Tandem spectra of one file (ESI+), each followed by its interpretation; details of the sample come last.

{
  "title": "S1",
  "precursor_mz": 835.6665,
  "ions": {"652.5995": 105, "776.5923": [197, "C44H84NNaO6P+"], "833.0020": 8, "835.6647": [1000, "precursor"]}
}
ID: Probably SM 42:2;O2, C47H93N2O6P, as [M+Na]+. Elutes at 8.0 min.

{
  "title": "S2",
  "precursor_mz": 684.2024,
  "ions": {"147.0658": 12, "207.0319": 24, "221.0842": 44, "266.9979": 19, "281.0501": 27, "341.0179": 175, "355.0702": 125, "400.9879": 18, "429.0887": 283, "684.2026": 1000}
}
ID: Likely siloxane background ion. Elutes at 8.1 min.

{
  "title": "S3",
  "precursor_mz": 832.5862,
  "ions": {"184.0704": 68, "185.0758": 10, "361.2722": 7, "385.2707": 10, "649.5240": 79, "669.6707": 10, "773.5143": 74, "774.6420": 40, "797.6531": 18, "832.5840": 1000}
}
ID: Composition C46H84NNaO8P+; not identified further. Elutes at 8.1 min.

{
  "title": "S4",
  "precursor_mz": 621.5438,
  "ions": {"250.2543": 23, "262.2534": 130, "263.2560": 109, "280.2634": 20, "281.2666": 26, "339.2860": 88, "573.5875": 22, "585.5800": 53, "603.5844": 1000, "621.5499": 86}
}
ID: Ion formula probably C39H73O5+. Some main peaks are unassigned, so the spectrum may be mixed. Elutes at 8.1 min.

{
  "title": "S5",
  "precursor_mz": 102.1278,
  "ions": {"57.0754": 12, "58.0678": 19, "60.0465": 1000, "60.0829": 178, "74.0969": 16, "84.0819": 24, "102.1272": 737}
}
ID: Ion formula probably C6H16N+. Some main peaks are unassigned, so the spectrum may be mixed. Elutes at 8.2 min.

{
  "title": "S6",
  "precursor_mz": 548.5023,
  "ions": {"107.0491": [150, "C7H7O+"], "149.0588": [347, "C9H9O2+"], "163.1110": [58, "C11H15O+"], "167.0697": [181, "C9H11O3+"], "205.1221": 37, "219.1746": [41, "C15H23O+"], "419.3505": [852, "C27H47O3+"], "475.4136": [1000, "C31H55O3+"], "531.4761": [150, "C35H63O3+"], "548.5041": [874, "precursor"]}
}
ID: [M+NH4]+ of C35H62O3; probably Irganox 1076, CCCCCCCCCCCCCCCCCCOC(=O)CCc1cc(C(C)(C)C)c(O)c(C(C)(C)C)c1 or a near isomer. Class: Fatty Acyls. Elutes at 8.2 min.
Ranked candidates for C35H62O3 [M+NH4]+: Irganox 1076, CCCCCCCCCCCCCCCCCCOC(=O)CCc1cc(C(C)(C)C)c(O)c(C(C)(C)C)c1: 77% | octadecyl 3-(2,3-ditert-butyl-4-hydroxyphenyl)propanoate, CCCCCCCCCCCCCCCCCCOC(=O)CCc1ccc(O)c(C(C)(C)C)c1C(C)(C)C: 3% | none of these: 20%

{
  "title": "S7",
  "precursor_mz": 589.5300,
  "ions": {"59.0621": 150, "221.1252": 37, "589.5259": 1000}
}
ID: Composition C37H69N2O3+; not identified further. This ion alone may not settle the call. Elutes at 8.2 min.

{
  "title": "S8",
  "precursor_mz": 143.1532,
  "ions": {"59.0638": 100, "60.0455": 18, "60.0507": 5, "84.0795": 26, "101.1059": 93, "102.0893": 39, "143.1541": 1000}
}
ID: Neutral losses: C3H6 to 101.1059, C3H9N to 84.0795. Formula: undetermined. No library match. Elutes at 8.3 min.

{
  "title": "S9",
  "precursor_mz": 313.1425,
  "ions": {"65.0454": 22, "91.0551": [625, "C7H7+"], "149.0239": [1000, "C8H5O3+"], "205.0889": 241, "239.0671": 31, "239.0810": 31, "245.2273": 42, "281.2392": 11, "296.1907": 12, "313.1421": [684, "precursor"]}
}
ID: [M+H]+ of C19H20O4; probably Benzyl butyl phthalate, CCCCOC(=O)c1ccccc1C(=O)OCc1ccccc1 or a near isomer. Elutes at 8.3 min.
Ranked candidates for C19H20O4 [M+H]+: Benzyl butyl phthalate, CCCCOC(=O)c1ccccc1C(=O)OCc1ccccc1: 45% | none of these: 55%

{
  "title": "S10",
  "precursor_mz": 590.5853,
  "ions": {"224.2393": 39, "236.2374": [215, "C16H30N+"], "250.2529": [98, "C17H32N+"], "254.2575": 23, "560.5621": 28, "572.5715": 17, "573.3729": 11, "573.3998": 42, "573.4213": 46, "590.5825": [1000, "precursor"]}
}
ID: A weak lead: Cer 39:1;O2, C39H77NO3, [M+H-H2O]+. Elutes at 8.3 min.

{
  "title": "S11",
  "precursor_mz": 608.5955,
  "ions": {"224.2324": 27, "236.2367": [289, "C16H30N+"], "250.2541": [61, "C17H32N+"], "254.2477": [57, "C16H32NO+"], "268.2642": 13, "572.5679": 28, "572.5863": 21, "573.5469": 19, "590.5872": [1000, "C39H76NO2+"], "608.5927": [226, "precursor"]}
}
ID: A weak lead: Cer 39:1;O2, C39H77NO3, [M+H]+. Elutes at 8.3 min.

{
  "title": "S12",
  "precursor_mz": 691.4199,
  "ions": {"301.1416": 276, "413.2657": [1000, "C24H38NaO4+"], "691.4208": [309, "precursor"]}
}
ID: Ion formula probably C40H60NaO8+. A better scan would help confirm this. Elutes at 8.5 min.

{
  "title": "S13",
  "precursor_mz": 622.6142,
  "ions": {"236.2362": [199, "C16H30N+"], "250.2523": 26, "252.2668": 20, "254.2471": 25, "264.2683": [221, "C18H34N+"], "282.2794": 34, "574.5938": 30, "586.5906": [120, "C40H76NO+"], "604.6020": [1000, "C40H78NO2+"], "622.6121": [285, "precursor"]}
}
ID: A weak lead: Cer 40:1;O2, C40H79NO3, [M+H]+. Elutes at 8.5 min.

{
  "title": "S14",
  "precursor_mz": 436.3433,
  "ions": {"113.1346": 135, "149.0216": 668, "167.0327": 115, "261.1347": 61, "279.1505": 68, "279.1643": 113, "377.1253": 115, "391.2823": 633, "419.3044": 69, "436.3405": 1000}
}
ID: Composition C26H46NO4+; not identified further. A better scan would help confirm this. Elutes at 8.6 min.

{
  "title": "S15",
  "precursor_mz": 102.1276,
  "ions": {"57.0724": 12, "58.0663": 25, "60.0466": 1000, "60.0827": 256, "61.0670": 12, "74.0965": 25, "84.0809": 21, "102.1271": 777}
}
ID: Ion formula probably C6H16N+. Some main peaks are unassigned, so the spectrum may be mixed. Elutes at 8.7 min.

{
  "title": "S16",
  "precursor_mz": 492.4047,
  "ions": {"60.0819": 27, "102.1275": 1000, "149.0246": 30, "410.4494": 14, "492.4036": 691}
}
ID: Ion formula probably C30H54NO4+. Elutes at 8.7 min.

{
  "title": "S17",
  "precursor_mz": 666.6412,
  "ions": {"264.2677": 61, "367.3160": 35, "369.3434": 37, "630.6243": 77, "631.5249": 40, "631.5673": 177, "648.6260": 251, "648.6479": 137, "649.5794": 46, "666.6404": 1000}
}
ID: A weak lead: Cer 42:1;O3, C42H83NO4, [M+H]+. Elutes at 8.7 min.

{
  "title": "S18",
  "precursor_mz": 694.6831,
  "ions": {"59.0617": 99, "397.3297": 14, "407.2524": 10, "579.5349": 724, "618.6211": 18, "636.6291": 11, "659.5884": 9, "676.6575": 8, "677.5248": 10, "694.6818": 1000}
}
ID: Likely inorganic or metal-containing ion. Elutes at 8.7 min.

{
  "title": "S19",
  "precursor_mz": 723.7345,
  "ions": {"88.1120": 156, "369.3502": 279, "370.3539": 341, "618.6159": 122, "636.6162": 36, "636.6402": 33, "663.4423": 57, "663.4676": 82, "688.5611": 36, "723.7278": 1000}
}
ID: Low-mass fragments fit 88.1120 C5H14N+. Ranked ion formulas (unconfirmed): C46H95N2O3+ (45% of fragment height). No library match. Elutes at 8.8 min.

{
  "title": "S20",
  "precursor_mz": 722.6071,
  "ions": {"59.0649": 32, "301.2192": 43, "337.2348": 45, "369.3493": [1000, "C27H45+"], "669.5554": 44, "687.5610": 55, "687.5814": 42, "705.4983": 136, "705.5896": 39, "722.6029": [360, "precursor"]}
}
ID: Probably CE 20:4;O2, C47H76O4, as [M+NH4]+. A better scan would help confirm this. Elutes at 8.8 min.

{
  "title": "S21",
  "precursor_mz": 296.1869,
  "ions": {"121.0282": 35, "149.0225": [1000, "C8H5O3+"], "205.0847": 177, "279.1576": [188, "C16H23O4+"]}
}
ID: [M+NH4]+ of C16H22O4; probably Dibutyl phthalate, CCCCOC(=O)c1ccccc1C(=O)OCCCC or a near isomer. Class: Benzene and substituted derivatives. Elutes at 8.8 min.
Ranked candidates for C16H22O4 [M+NH4]+: Dibutyl phthalate, CCCCOC(=O)c1ccccc1C(=O)OCCCC: 45% | Diisobutyl phthalate, CC(C)COC(=O)c1ccccc1C(=O)OCC(C)C: 3% | none of these: 52%

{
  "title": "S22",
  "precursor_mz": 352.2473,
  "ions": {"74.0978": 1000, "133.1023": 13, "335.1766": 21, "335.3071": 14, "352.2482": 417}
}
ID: Composition C20H34NO4+; not identified further. A better scan would help confirm this. Elutes at 8.9 min.

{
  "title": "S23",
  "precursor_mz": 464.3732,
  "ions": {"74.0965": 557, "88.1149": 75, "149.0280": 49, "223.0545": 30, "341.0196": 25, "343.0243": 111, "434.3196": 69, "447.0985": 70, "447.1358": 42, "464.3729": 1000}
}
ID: Low-mass fragments fit 74.0965 C4H12N+. Ranked ion formulas (unconfirmed): C28H50NO4+ (32% of fragment height). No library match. Elutes at 8.9 min.

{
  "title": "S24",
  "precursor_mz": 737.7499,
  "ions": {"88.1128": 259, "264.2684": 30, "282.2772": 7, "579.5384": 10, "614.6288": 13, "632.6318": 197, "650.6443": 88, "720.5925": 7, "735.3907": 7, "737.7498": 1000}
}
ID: Low-mass fragments fit 88.1128 C5H14N+. Ranked ion formulas (unconfirmed): C47H97N2O3+ (52% of fragment height). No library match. Elutes at 8.9 min.

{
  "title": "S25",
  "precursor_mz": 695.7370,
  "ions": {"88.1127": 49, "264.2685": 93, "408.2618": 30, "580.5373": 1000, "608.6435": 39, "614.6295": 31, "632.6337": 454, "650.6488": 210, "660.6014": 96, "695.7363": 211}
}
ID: Likely inorganic or metal-containing ion. Elutes at 9.0 min.

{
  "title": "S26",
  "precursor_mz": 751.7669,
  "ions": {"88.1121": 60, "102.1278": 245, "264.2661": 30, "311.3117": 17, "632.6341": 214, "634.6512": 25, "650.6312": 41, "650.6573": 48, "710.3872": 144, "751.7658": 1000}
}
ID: Low-mass fragments fit 102.1278 C6H16N+, 88.1121 C5H14N+. Formula: undetermined. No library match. Elutes at 9.0 min.

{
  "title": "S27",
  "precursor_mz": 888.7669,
  "ions": {"261.2209": 34, "571.4709": 32, "573.4880": [74, "C37H65O4+"], "575.5027": [110, "C37H67O4+"], "597.4890": 153, "599.5022": [41, "C39H67O4+"], "835.7188": [46, "C55H95O5+"], "853.7294": [1000, "C55H97O6+"], "870.7551": 11, "888.7645": [377, "precursor"]}
}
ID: C55H102NO7+; most likely C55H98O7 as [M+NH4]+. No structure assigned. Class: Glycerolipids. Elutes at 9.1 min.

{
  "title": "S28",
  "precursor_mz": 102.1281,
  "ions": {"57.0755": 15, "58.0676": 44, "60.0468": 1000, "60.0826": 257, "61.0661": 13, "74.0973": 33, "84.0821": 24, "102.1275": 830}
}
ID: Ion formula probably C6H16N+. Some main peaks are unassigned, so the spectrum may be mixed. Elutes at 9.1 min.

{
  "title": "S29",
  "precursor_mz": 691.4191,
  "ions": {"301.1398": [333, "C16H22NaO4+"], "403.2467": 11, "411.9571": 13, "413.2665": 1000, "459.3070": 15, "691.4188": [349, "precursor"]}
}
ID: Ion formula probably C40H60NaO8+. Elutes at 9.1 min.

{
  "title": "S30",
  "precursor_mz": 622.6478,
  "ions": {"268.2982": [156, "C18H38N+"], "282.3135": 18, "286.3104": [20, "C18H40NO+"], "321.2813": 59, "325.3067": 63, "338.3446": 9, "354.3758": 52, "604.6407": [243, "C41H82NO+"], "605.6181": 24, "622.6456": [1000, "precursor"]}
}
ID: Ion formula probably C41H84NO2+. A better scan would help confirm this. Elutes at 9.1 min.

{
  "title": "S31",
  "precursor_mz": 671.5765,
  "ions": {"135.1168": 22, "147.1161": 31, "161.1321": 40, "243.2098": 27, "259.2419": 21, "287.2748": 21, "303.2317": [104, "C20H31O2+"], "367.3353": [65, "C27H43+"], "369.3516": [1000, "C27H45+"], "671.5756": [990, "precursor"]}
}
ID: Probably CE 20:5, C47H74O2, as [M+H]+. Elutes at 9.2 min.

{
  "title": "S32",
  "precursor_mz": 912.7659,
  "ions": {"575.5022": [184, "C37H67O4+"], "577.5155": [115, "C37H69O4+"], "599.5001": [45, "C39H67O4+"], "601.5186": [146, "C39H69O4+"], "613.4820": [178, "C39H65O5+"], "615.4971": [178, "C39H67O5+"], "621.4878": 86, "877.7284": [516, "C57H97O6+"], "895.7403": [414, "C57H99O7+"], "912.7645": [1000, "precursor"]}
}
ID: Ion formula probably C57H102NO7+. Elutes at 9.2 min.

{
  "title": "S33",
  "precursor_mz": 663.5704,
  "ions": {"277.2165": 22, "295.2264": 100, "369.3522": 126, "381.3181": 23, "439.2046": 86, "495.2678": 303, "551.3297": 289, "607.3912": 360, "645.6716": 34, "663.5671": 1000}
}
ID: C45H75O3+; most likely C45H74O3 as [M+H]+. No structure assigned. Elutes at 9.3 min.

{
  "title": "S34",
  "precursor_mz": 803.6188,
  "ions": {"59.0628": 57, "184.0705": 28, "413.2650": [1000, "C24H38NaO4+"], "547.3776": 12, "597.4791": 30, "743.4578": 54, "743.6301": 17, "785.7440": 21, "786.6563": 15}
}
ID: Ion formula probably C50H84NaO6+. Elutes at 9.4 min.

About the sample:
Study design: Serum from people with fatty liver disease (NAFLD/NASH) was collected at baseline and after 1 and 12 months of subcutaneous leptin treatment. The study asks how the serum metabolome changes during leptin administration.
Method: positive mode QTOF
Run type: pooled QC
Data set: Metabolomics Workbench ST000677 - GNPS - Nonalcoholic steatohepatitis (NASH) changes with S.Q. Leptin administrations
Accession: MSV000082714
